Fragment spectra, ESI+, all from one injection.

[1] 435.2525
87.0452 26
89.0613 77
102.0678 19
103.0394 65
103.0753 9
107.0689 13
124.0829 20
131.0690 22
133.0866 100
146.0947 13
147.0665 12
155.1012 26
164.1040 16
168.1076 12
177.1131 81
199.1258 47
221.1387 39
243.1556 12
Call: Small ions: 147.0665 C7H7N4+, 133.0866 C6H13O3+, 103.0753 C5H11O2+, 103.0394 C4H7O3+. Commonly read as 133.0866 (polyethylene glycol unit), though other structures fit. Retention 3.4 min.

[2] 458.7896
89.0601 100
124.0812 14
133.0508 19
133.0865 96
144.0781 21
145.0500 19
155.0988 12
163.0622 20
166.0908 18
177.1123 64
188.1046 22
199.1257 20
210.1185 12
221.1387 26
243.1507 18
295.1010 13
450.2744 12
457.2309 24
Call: Small ions: 145.0500 C6H9O4+, 133.0865 C6H13O3+, 89.0601 C4H9O2+. Commonly read as 133.0865 (polyethylene glycol unit), 89.0601 (polyethylene glycol unit), though other structures fit. Retention 3.4 min.

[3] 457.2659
80.0544 14
89.0602 93 C4H9O2+
102.0674 13
103.0392 52 C4H7O3+
103.0755 15 C5H11O2+
124.0816 17
131.0691 12
133.0864 100 C6H13O3+
145.0483 14
146.0930 9
147.0660 11 C6H11O4+
155.0991 21
177.1119 76 C8H17O4+
199.1265 38
221.1388 42 C10H21O5+
229.1549 27
243.1538 10
265.1619 9
Call: Ion formula probably C20H41O11+. A better scan would help confirm this. Retention 3.4 min.

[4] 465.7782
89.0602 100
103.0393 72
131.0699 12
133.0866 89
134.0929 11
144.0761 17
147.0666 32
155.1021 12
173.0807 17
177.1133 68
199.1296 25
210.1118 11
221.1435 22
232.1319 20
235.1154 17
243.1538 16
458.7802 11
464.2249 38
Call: Small ions: 147.0666 C7H7N4+, 133.0866 C6H13O3+, 103.0393 C4H7O3+, 89.0602 C4H9O2+. Commonly read as 133.0866 (polyethylene glycol unit), 89.0602 (polyethylene glycol unit), though other structures fit. Retention 3.4 min.

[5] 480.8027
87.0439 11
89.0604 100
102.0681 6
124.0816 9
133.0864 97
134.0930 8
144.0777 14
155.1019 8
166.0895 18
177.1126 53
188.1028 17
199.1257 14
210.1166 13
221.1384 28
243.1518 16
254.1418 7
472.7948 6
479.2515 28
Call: Small ions: 133.0864 C6H13O3+, 89.0604 C4H9O2+, 87.0439 C4H7O2+. Commonly read as 133.0864 (polyethylene glycol unit), 89.0604 (polyethylene glycol unit), though other structures fit. Retention 3.4 min.

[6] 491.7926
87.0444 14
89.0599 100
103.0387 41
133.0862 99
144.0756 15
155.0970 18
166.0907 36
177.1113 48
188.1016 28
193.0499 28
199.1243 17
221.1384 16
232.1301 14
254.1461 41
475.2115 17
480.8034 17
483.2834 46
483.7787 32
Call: Small ions: 133.0862 C6H13O3+, 103.0387 C4H7O3+, 89.0599 C4H9O2+, 87.0444 C4H7O2+. Commonly read as 133.0862 (polyethylene glycol unit), 89.0599 (polyethylene glycol unit), though other structures fit. Retention 3.4 min.

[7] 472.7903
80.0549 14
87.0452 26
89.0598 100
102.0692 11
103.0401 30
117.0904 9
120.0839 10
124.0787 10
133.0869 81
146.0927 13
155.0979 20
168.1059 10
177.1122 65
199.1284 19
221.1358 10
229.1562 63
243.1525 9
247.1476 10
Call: Small ions: 146.0927 C5H12N3O2+, 89.0598 C4H9O2+. Commonly read as 89.0598 (polyethylene glycol unit), though other structures fit. Retention 3.4 min.

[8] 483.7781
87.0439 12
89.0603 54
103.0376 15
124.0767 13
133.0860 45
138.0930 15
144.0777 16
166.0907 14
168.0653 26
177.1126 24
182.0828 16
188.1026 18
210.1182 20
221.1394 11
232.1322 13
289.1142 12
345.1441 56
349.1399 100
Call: Small ions: 133.0860 C6H13O3+, 89.0603 C4H9O2+, 87.0439 C4H7O2+. Commonly read as 133.0860 (polyethylene glycol unit), 89.0603 (polyethylene glycol unit), though other structures fit. Retention 3.4 min.

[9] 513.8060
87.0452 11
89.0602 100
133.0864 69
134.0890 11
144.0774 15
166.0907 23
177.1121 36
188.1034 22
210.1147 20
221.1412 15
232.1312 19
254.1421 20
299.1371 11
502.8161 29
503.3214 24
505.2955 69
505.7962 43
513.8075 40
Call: Small ions: 144.0774 C5H10N3O2+, 133.0864 C6H13O3+, 89.0602 C4H9O2+. Commonly read as 133.0864 (polyethylene glycol unit), 89.0602 (polyethylene glycol unit), though other structures fit. Retention 3.4 min.

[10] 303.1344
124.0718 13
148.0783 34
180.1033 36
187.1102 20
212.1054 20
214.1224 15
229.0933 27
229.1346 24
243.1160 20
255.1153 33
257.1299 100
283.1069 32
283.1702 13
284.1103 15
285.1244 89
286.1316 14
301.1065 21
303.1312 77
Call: Neutral losses: H2O to 285.1244, CH2O2 to 257.1299, C2H2O3 to 229.1346. Retention 3.4 min.

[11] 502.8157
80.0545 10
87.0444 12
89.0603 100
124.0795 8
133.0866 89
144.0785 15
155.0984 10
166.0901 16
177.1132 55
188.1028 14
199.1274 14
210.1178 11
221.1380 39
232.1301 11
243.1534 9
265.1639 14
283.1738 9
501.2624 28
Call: Small ions: 133.0866 C6H13O3+, 89.0603 C4H9O2+, 87.0444 C4H7O2+. Commonly read as 133.0866 (polyethylene glycol unit), 89.0603 (polyethylene glycol unit), though other structures fit. Retention 3.4 min.

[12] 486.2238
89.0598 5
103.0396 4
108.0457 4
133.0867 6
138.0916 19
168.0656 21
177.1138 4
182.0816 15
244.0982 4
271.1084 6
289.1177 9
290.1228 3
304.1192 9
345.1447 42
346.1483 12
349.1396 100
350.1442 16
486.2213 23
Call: Small ions: 168.0656 C8H10NO3+, 138.0916 C8H12NO+, 133.0867 C6H13O3+, 89.0598 C4H9O2+. Retention 3.4 min.

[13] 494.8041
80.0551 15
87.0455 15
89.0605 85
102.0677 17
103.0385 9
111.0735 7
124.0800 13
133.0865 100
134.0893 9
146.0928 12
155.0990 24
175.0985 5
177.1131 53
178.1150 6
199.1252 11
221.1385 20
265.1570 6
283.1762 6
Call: Small ions: 146.0928 C5H12N3O2+, 133.0865 C6H13O3+, 89.0605 C4H9O2+. Commonly read as 133.0865 (polyethylene glycol unit), 89.0605 (polyethylene glycol unit), though other structures fit. Retention 3.5 min.

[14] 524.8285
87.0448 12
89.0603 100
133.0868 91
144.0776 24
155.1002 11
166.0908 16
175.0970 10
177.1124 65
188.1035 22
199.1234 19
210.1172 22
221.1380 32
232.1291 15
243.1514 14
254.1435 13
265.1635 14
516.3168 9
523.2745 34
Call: Small ions: 133.0868 C6H13O3+, 89.0603 C4H9O2+, 87.0448 C4H7O2+. Commonly read as 133.0868 (polyethylene glycol unit), 89.0603 (polyethylene glycol unit), though other structures fit. Retention 3.5 min.

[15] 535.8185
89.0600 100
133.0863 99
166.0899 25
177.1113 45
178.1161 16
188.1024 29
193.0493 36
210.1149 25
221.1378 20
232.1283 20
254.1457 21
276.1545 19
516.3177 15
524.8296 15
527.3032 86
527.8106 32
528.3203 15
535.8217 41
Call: Small ions: 133.0863 C6H13O3+, 89.0600 C4H9O2+. Commonly read as 133.0863 (polyethylene glycol unit), 89.0600 (polyethylene glycol unit), though other structures fit. Retention 3.5 min.

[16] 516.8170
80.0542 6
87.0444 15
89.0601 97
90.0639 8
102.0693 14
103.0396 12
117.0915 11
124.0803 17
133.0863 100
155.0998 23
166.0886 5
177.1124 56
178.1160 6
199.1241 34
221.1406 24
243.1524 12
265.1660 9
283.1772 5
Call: Small ions: 133.0863 C6H13O3+, 117.0915 C6H13O2+, 103.0396 C4H7O3+, 89.0601 C4H9O2+, 87.0444 C4H7O2+. Commonly read as 133.0863 (polyethylene glycol unit), 89.0601 (polyethylene glycol unit), though other structures fit. Retention 3.5 min.

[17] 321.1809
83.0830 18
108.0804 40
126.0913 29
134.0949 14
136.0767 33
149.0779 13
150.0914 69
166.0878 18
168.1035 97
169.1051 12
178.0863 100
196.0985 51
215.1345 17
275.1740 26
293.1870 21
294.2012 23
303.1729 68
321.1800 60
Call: Ion formula C17H25N2O4+; adduct and structure open. A better scan would help confirm this. Retention 3.5 min.

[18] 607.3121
271.1446 10 C16H19N2O2+
299.1405 13 C17H19N2O3+
330.1545 7 C15H24NO7+
331.1651 13 C18H23N2O4+
358.1510 25
359.1603 100 C19H23N2O5+
360.1629 23
464.2157 13
465.2234 10
466.2297 15
468.2471 6
482.2299 22 C26H32N3O6+ (C7H11NO lost)
483.2358 20 C26H33N3O6+•
484.2429 9
589.3033 11 C33H41N4O6+ (H2O lost)
590.3073 6
591.3149 8
607.3146 37 precursor
Call: Ion formula probably C33H43N4O7+. Retention 3.5 min.

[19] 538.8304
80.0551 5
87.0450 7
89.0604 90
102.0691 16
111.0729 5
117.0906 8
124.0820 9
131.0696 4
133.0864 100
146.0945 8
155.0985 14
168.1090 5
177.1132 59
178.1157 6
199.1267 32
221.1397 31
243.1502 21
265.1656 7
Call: Small ions: 133.0864 C6H13O3+, 89.0604 C4H9O2+. Commonly read as 133.0864 (polyethylene glycol unit), 89.0604 (polyethylene glycol unit), though other structures fit. Retention 3.5 min.

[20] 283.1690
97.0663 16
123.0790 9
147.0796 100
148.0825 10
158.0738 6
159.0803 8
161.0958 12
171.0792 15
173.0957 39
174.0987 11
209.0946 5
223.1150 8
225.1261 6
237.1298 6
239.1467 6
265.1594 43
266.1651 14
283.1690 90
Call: Ion C19H23O2+, likely [M+H]+ of C19H22O2; structure open. Retention 3.5 min.

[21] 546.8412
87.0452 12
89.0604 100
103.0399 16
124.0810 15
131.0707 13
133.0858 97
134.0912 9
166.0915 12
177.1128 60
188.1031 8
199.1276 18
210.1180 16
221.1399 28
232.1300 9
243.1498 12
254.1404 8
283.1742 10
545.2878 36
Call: Small ions: 131.0707 C6H11O3+, 89.0604 C4H9O2+. Commonly read as 89.0604 (polyethylene glycol unit), though other structures fit. Retention 3.5 min.

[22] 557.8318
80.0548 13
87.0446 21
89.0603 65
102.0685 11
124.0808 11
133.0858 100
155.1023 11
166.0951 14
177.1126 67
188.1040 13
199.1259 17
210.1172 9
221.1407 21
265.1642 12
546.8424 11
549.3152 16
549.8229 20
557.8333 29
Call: Small ions: 89.0603 C4H9O2+, 87.0446 C4H7O2+. Commonly read as 89.0603 (polyethylene glycol unit), though other structures fit. Retention 3.5 min.

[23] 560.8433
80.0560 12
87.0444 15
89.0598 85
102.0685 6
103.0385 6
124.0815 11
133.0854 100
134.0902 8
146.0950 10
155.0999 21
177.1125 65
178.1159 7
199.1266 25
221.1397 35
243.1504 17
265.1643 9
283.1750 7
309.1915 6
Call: Small ions: 89.0598 C4H9O2+, 87.0444 C4H7O2+. Commonly read as 89.0598 (polyethylene glycol unit), though other structures fit. Retention 3.6 min.

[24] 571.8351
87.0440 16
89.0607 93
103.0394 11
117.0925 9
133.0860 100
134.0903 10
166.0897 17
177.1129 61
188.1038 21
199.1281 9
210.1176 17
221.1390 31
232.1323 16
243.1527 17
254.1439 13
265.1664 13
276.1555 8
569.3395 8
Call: Small ions: 133.0860 C6H13O3+, 103.0394 C4H7O3+, 87.0440 C4H7O2+. Commonly read as 133.0860 (polyethylene glycol unit), though other structures fit. Retention 3.6 min.

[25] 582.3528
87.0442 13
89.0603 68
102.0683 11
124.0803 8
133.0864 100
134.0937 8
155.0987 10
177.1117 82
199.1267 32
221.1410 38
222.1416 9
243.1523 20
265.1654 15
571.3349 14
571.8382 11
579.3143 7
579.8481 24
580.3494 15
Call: Small ions: 133.0864 C6H13O3+, 89.0603 C4H9O2+, 87.0442 C4H7O2+. Commonly read as 133.0864 (polyethylene glycol unit), 89.0603 (polyethylene glycol unit), though other structures fit. Retention 3.6 min.

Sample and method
Organism: Homo sapiens
Mass spectrometer: maXis impact HD
Method: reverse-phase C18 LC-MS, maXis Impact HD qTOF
Material: stool (fecal swab)
Extract: 90% ethanol-water
Study: American Gut Phase 1 - Metabolomics
